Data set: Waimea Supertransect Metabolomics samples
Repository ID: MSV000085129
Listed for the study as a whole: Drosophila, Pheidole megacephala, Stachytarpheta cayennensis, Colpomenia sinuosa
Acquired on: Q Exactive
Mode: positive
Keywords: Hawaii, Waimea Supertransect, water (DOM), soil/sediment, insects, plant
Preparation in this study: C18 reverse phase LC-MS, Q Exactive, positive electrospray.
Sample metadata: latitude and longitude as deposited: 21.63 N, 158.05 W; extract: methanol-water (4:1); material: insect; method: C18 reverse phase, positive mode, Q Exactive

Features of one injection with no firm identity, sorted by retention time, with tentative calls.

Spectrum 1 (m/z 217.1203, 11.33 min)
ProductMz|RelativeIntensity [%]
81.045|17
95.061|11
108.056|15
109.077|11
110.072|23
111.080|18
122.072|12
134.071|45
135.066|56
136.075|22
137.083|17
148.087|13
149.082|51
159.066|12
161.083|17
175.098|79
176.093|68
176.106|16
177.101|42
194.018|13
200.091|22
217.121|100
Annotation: Best ion formula, uncertain: C10H13N6+. Confidence 0.74.
Peaks:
217.121 precursor
177.101 C8H11N5+•
176.106 C9H12N4+•
175.098 C9H11N4+ loss of CH2N2
161.083 C8H9N4+ loss of C2H4N2
159.066 C8H7N4+ loss of C2H6N2
149.082 C7H9N4+ loss of C3H4N2
148.087 C8H10N3+ loss of C2H3N3
137.083 C6H9N4+ loss of C4H4N2
136.075 C6H8N4+•
135.066 C6H7N4+ loss of C4H6N2
134.071 C7H8N3+ loss of C3H5N3
122.072 C6H8N3+ loss of C4H5N3
110.072 C5H8N3+
109.077 C6H9N2+
108.056 C5H6N3+
95.061 C5H7N2+
81.045 C4H5N2+

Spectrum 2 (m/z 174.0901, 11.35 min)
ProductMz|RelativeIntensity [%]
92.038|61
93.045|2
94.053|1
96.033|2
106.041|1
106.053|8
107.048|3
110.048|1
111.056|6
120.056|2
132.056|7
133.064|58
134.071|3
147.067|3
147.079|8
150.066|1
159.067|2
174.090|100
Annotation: Mass differences fit HCN to 147.079. By mass alone: 147.067 C7H7N4+, 132.056 C7H6N3+. No confident formula. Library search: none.

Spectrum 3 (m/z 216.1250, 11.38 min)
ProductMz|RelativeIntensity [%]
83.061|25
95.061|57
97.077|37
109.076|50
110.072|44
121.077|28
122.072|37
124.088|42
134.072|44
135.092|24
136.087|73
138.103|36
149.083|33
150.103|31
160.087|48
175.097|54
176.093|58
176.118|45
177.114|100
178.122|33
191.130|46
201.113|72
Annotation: The ion is C11H14N5+. A better scan would help confirm this. Confidence 0.94.
Peaks:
176.118 C10H14N3+ loss of CN2
160.087 C9H10N3+ loss of C2H4N2
150.103 C8H12N3+ loss of C3H2N2
149.083 C7H9N4+ loss of C4H5N
138.103 C7H12N3+ loss of C4H2N2
136.087 C7H10N3+ loss of C4H4N2
135.092 C8H11N2+ loss of C3H3N3
134.072 C7H8N3+ loss of C4H6N2
124.088 C6H10N3+ loss of C5H4N2
122.072 C6H8N3+ loss of C5H6N2
121.077 C7H9N2+ loss of C4H5N3
110.072 C5H8N3+
109.076 C6H9N2+
97.077 C5H9N2+
95.061 C5H7N2+
83.061 C4H7N2+

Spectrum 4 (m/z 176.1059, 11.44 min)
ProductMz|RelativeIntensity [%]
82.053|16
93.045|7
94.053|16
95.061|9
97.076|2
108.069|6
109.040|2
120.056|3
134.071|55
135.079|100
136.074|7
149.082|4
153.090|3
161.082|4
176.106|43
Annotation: By mass alone: 134.071 C7H8N3+. No confident formula. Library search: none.

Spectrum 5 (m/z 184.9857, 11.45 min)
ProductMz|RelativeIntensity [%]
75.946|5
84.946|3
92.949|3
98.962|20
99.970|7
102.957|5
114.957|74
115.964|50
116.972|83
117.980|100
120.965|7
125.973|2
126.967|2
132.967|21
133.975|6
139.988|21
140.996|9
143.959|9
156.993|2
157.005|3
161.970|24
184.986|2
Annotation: Likely inorganic or metal-containing ion. Confidence 0.80.

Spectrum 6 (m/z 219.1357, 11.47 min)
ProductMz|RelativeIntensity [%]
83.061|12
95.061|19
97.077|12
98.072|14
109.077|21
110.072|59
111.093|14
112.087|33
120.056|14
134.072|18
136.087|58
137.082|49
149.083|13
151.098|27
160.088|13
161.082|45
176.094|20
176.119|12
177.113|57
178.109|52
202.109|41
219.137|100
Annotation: Best ion formula, uncertain: C10H15N6+. Confidence 0.74.
Peaks:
219.137 precursor
202.109 C10H12N5+ loss of NH3
178.109 C8H12N5+ loss of C2H3N
176.094 C8H10N5+ loss of C2H5N
161.082 C8H9N4+ loss of C2H6N2
160.088 C9H10N3+ loss of CH5N3
151.098 C7H11N4+ loss of C3H4N2
149.083 C7H9N4+ loss of C3H6N2
137.082 C6H9N4+ loss of C4H6N2
136.087 C7H10N3+ loss of C3H5N3
134.072 C7H8N3+ loss of C3H7N3
120.056 C6H6N3+ loss of C4H9N3
112.087 C5H10N3+
111.093 C6H11N2+
110.072 C5H8N3+
109.077 C6H9N2+
98.072 C4H8N3+
97.077 C5H9N2+
95.061 C5H7N2+
83.061 C4H7N2+

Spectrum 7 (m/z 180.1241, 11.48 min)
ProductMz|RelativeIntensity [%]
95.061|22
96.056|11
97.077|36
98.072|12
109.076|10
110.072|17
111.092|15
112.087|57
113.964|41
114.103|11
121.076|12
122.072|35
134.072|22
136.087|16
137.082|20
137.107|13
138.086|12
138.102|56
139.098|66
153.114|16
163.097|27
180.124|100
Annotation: Best ion formula, uncertain: C8H14N5+. Confidence 0.57.
Peaks:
180.124 precursor
153.114 C7H13N4+ loss of HCN
139.098 C6H11N4+ loss of C2H3N
138.102 C7H12N3+ loss of CH2N2
137.082 C6H9N4+ loss of C2H5N
136.087 C7H10N3+ loss of CH4N2
134.072 C7H8N3+ loss of CH6N2
122.072 C6H8N3+ loss of C2H6N2
121.076 C7H9N2+ loss of CH5N3
114.103 C5H12N3+ loss of C3H2N2
112.087 C5H10N3+ loss of C3H4N2
111.092 C6H11N2+ loss of C2H3N3
110.072 C5H8N3+ loss of C3H6N2
109.076 C6H9N2+ loss of C2H5N3
98.072 C4H8N3+ loss of C4H6N2
97.077 C5H9N2+ loss of C3H5N3
96.056 C4H6N3+ loss of C4H8N2
95.061 C5H7N2+ loss of C3H7N3

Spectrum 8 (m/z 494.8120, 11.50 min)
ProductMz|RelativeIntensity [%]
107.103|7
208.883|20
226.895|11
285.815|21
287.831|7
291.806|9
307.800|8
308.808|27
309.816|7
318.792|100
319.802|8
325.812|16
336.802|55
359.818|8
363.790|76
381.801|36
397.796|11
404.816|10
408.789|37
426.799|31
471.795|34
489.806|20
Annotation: Likely inorganic or metal-containing ion. Confidence 0.80.

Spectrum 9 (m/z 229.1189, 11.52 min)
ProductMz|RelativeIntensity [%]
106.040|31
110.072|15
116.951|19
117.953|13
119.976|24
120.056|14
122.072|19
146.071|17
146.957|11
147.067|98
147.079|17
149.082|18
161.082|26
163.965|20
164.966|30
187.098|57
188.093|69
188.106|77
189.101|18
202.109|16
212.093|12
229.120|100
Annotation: Best ion formula, uncertain: C11H13N6+. Confidence 0.57.
Peaks:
229.120 precursor
212.093 C11H10N5+ loss of NH3
202.109 C10H12N5+ loss of HCN
188.106 C10H12N4+•
188.093 C9H10N5+ loss of C2H3N
187.098 C10H11N4+ loss of CH2N2
161.082 C8H9N4+ loss of C3H4N2
149.082 C7H9N4+ loss of C4H4N2
147.079 C8H9N3+•
147.067 C7H7N4+ loss of C4H6N2
146.071 C8H8N3+ loss of C3H5N3
122.072 C6H8N3+
120.056 C6H6N3+
110.072 C5H8N3+
106.040 C5H4N3+

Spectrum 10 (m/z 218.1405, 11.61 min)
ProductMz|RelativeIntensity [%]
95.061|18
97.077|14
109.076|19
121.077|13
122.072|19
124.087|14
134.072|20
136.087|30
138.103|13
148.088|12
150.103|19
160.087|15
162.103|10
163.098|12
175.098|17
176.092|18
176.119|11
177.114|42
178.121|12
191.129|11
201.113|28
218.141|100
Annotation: Best ion formula, uncertain: C11H16N5+. A better scan would help confirm this. Confidence 0.90.
Peaks:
218.141 precursor
201.113 C11H13N4+ loss of NH3
191.129 C10H15N4+ loss of HCN
178.121 C9H14N4+•
176.119 C10H14N3+ loss of CH2N2
175.098 C9H11N4+ loss of C2H5N
163.098 C8H11N4+ loss of C3H5N
162.103 C9H12N3+ loss of C2H4N2
160.087 C9H10N3+ loss of C2H6N2
150.103 C8H12N3+ loss of C3H4N2
148.088 C8H10N3+ loss of C3H6N2
138.103 C7H12N3+ loss of C4H4N2
136.087 C7H10N3+ loss of C4H6N2
134.072 C7H8N3+ loss of C4H8N2
124.087 C6H10N3+ loss of C5H6N2
122.072 C6H8N3+ loss of C5H8N2
121.077 C7H9N2+ loss of C4H7N3
109.076 C6H9N2+
97.077 C5H9N2+
95.061 C5H7N2+

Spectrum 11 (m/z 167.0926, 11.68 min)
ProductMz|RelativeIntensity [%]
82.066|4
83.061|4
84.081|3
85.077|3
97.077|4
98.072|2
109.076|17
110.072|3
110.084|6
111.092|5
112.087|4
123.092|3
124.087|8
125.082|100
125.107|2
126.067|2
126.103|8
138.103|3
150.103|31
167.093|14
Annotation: Likely formula C7H10N4O ([M+H]+, ion C7H11N4O+). Likely class: Organonitrogen compounds. Confidence 0.90.
Ranked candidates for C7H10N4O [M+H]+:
CC(=O)Nc1nc(C)nc(C)n1 (in silico) (9%)
CC(=O)Nc1nnc(C)c(C)n1 (in silico) (5%)
N-(4-amino-2-methylpyrimidin-5-yl)acetamide, CC(=O)Nc1cnc(C)nc1N (4%)
none of these (82%)
Peaks:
167.093 precursor
125.082 C5H9N4+ loss of C2H2O
124.087 C6H10N3+ loss of HNCO
112.087 C5H10N3+ loss of C2HNO
111.092 C6H11N2+ loss of CN2O
109.076 C6H9N2+ loss of CH2N2O
83.061 C4H7N2+ loss of C3H4N2O

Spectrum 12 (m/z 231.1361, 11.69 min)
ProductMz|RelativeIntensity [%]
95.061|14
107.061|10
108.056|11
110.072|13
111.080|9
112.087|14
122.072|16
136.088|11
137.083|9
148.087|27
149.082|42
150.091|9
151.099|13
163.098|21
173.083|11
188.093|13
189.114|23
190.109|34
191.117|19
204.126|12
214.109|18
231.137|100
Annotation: Mass differences fit HCN to 204.126. By mass alone: 173.083 C9H9N4+, 163.098 C7H15O4+, 151.099 C7H11N4+, 149.082 C6H13O4+, 137.083 C6H9N4+, 136.088 C7H10N3+, 122.072 C6H8N3+, 112.087 C5H10N3+, 110.072 C5H8N3+, 108.056 C5H6N3+, 95.061 C5H7N2+. Possible markers: 110.072 (histidine immonium). No confident formula. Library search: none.

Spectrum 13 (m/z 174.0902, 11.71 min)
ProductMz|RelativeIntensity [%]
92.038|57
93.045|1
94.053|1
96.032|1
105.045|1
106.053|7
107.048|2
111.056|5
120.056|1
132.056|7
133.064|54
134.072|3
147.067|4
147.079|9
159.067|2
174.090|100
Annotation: Mass differences fit HCN to 147.079. By mass alone: 147.067 C7H7N4+, 134.072 C7H8N3+, 132.056 C7H6N3+. No confident formula. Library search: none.

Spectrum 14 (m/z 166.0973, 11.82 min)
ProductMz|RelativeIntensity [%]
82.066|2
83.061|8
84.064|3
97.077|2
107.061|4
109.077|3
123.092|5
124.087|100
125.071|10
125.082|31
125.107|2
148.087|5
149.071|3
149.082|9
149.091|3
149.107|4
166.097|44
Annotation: Likely formula C8H11N3O ([M+H]+, ion C8H12N3O+). Confidence 0.88.
Ranked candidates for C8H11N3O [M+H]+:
N-(2,5-dimethylpyrimidin-4-yl)acetamide, CC(=O)Nc1nc(C)ncc1C (in silico) (9%)
CC(=O)Nc1cnc(C)nc1C (in silico) (4%)
CC(=O)Nc1nc(C)cnc1C (in silico) (4%)
none of these (83%)
Peaks:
166.097 precursor
148.087 C8H10N3+ loss of H2O
125.071 C6H9N2O+ loss of C2H3N
124.087 C6H10N3+ loss of C2H2O
123.092 C7H11N2+ loss of HNCO
107.061 C6H7N2+ loss of C2H5NO
83.061 C4H7N2+ loss of C4H5NO

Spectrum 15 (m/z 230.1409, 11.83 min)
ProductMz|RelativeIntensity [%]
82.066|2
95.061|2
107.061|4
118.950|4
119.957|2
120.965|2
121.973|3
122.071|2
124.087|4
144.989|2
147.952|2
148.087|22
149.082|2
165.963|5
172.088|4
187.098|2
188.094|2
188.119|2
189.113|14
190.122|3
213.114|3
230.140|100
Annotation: Best ion formula, uncertain: C12H16N5+. Confidence 0.70.
Peaks:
230.140 precursor
213.114 C12H13N4+ loss of NH3
190.122 C10H14N4+•
189.113 C10H13N4+ loss of C2H3N
188.119 C11H14N3+ loss of CH2N2
188.094 C9H10N5+ loss of C3H6
187.098 C10H11N4+ loss of C2H5N
172.088 C10H10N3+ loss of C2H6N2
149.082 C7H9N4+ loss of C5H7N
148.087 C8H10N3+ loss of C4H6N2
124.087 C6H10N3+
122.071 C6H8N3+
107.061 C6H7N2+
95.061 C5H7N2+
82.066 C5H8N+

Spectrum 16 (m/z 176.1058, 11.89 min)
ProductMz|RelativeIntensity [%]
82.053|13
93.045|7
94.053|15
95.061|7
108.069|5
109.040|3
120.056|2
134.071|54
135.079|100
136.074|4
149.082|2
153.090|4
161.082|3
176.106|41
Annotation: By mass alone: 134.071 C7H8N3+. No confident formula. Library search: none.

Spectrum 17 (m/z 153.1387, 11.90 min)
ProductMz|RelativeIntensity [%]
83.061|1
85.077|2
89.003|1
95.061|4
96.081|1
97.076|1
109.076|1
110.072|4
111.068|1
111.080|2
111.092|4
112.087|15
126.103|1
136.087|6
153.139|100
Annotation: Best ion formula, uncertain: C9H17N2+. The call may need more than this one scan.

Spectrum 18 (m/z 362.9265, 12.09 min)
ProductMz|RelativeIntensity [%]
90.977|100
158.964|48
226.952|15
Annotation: Reads as salt cluster ion (C5H5O10Na6+). Confidence 0.94.

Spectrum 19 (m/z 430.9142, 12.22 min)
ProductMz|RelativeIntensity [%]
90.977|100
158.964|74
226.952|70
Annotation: Reads as salt cluster ion (C6H6O12Na7+). Confidence 0.84.

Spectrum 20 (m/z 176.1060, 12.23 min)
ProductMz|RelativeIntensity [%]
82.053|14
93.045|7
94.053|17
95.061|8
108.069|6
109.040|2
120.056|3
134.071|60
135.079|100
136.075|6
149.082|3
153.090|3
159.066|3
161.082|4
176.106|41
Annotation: By mass alone: 134.071 C7H8N3+. No confident formula. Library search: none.

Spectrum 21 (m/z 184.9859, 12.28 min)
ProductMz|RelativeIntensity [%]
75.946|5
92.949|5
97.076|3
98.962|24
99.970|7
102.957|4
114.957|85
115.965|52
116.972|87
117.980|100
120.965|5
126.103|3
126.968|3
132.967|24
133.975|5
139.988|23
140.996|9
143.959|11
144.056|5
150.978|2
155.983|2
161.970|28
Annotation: Likely inorganic or metal-containing ion. Confidence 0.80.

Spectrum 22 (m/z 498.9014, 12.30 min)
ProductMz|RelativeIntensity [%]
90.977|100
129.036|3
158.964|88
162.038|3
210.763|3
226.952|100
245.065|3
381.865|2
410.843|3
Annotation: Reads as salt cluster ion (C7H3O10F6Na6+). Confidence 0.96.
